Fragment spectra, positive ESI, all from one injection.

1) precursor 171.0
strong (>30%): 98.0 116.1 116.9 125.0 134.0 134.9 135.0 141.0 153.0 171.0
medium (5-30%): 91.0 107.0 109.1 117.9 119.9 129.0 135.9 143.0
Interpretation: Reads as inorganic or metal-containing ion. Estimated probability 0.65. Observed at 4.9 min.

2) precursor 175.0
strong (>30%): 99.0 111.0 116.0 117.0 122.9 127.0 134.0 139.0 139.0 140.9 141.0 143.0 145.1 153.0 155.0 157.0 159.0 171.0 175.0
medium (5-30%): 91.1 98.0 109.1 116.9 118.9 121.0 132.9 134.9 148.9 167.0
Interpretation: Reads as inorganic or metal-containing ion. Estimated probability 0.65. Observed at 4.8 min.

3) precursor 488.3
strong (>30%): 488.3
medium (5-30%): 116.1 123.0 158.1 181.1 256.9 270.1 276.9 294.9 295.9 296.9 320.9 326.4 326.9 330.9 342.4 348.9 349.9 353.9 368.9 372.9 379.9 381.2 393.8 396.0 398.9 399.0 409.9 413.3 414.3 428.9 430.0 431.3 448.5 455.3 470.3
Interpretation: Best ion formula, uncertain: C26H43NNaO6+. Another ion of the same compound would help confirm this. Observed at 4.7 min.

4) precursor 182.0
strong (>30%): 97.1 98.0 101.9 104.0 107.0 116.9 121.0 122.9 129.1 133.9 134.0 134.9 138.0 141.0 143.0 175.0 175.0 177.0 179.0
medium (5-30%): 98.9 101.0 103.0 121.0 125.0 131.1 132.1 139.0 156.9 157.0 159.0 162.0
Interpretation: Reads as inorganic or metal-containing ion. Estimated probability 0.65. Observed at 4.5 min.

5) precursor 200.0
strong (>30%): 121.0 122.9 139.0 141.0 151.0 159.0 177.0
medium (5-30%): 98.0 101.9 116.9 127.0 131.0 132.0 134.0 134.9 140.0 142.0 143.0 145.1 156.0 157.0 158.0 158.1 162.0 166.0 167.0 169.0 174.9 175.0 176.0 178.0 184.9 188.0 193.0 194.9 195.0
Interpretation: Reads as inorganic or metal-containing ion. Estimated probability 0.65. Observed at 4.4 min.

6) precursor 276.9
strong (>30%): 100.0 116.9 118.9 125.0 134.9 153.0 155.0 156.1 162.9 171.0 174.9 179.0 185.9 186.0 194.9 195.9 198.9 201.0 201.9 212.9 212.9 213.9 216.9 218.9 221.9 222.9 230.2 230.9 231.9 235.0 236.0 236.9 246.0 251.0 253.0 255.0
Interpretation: Reads as inorganic or metal-containing ion. Estimated probability 0.65. Observed at 4.8 min.

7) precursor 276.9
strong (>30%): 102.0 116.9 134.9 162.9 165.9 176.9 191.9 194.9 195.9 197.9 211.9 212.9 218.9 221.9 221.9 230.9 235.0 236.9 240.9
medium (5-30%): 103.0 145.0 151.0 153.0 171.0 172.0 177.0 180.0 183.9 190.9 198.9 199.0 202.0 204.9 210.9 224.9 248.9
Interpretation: Reads as inorganic or metal-containing ion. Estimated probability 0.65. Observed at 4.4 min.

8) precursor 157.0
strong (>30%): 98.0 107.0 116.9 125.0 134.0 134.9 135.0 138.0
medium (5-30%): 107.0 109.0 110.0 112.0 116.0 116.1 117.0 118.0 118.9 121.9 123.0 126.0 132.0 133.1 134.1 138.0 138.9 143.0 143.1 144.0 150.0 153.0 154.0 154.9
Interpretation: Reads as inorganic or metal-containing ion. Estimated probability 0.65. Observed at 4.9 min.

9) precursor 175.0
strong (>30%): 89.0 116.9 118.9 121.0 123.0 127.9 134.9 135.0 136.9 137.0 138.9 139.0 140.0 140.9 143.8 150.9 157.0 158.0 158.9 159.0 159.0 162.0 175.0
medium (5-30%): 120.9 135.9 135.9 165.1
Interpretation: Reads as inorganic or metal-containing ion. Estimated probability 0.65. Observed at 4.3 min.

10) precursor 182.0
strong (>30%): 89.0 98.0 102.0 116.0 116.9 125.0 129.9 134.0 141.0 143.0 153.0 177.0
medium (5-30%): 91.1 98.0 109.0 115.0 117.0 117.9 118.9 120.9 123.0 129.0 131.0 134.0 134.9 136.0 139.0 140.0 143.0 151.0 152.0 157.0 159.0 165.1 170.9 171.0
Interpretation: Reads as inorganic or metal-containing ion. Estimated probability 0.65. Observed at 4.9 min.

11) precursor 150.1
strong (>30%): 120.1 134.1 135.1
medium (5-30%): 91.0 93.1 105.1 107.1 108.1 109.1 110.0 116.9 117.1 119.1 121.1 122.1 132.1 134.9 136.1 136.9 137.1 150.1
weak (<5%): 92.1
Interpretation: Best ion formula, uncertain: C10H16N+. Estimated probability 0.90. Observed at 4.6 min.

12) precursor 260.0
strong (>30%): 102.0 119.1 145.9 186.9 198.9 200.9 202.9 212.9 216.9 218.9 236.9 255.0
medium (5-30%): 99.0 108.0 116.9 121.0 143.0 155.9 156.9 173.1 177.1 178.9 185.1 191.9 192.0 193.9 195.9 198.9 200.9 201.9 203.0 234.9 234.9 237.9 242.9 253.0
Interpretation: Reads as inorganic or metal-containing ion. Estimated probability 0.65. Observed at 4.3 min.

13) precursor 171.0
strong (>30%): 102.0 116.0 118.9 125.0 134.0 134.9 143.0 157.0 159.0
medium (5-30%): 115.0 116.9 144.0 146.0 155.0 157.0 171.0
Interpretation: Reads as inorganic or metal-containing ion. Estimated probability 0.65. Observed at 4.3 min.

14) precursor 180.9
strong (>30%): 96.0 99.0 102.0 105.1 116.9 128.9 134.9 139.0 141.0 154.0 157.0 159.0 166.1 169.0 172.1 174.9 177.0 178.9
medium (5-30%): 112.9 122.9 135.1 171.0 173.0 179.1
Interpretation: Reads as inorganic or metal-containing ion. Estimated probability 0.65. Observed at 4.0 min.

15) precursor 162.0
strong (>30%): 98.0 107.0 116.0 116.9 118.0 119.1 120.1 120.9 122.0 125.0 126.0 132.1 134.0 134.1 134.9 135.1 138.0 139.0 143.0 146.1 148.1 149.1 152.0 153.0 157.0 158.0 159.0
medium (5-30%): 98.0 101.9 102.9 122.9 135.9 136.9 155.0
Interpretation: Reads as inorganic or metal-containing ion. Estimated probability 0.65. Observed at 4.5 min.

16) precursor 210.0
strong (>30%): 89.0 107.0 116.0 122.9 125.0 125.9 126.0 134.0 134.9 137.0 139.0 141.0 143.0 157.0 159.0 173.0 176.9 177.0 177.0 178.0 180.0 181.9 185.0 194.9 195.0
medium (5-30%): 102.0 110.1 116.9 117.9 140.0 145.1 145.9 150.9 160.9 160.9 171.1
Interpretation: Reads as inorganic or metal-containing ion. Estimated probability 0.65. Observed at 4.5 min.

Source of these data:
Sample origin: Homo sapiens
MS platform: maXis
Clinical group: cystic fibrosis
Method: maXis qTOF, positive mode
Material: sputum
Extract: ethyl acetate then methanol
Dataset: 4y longitudinal
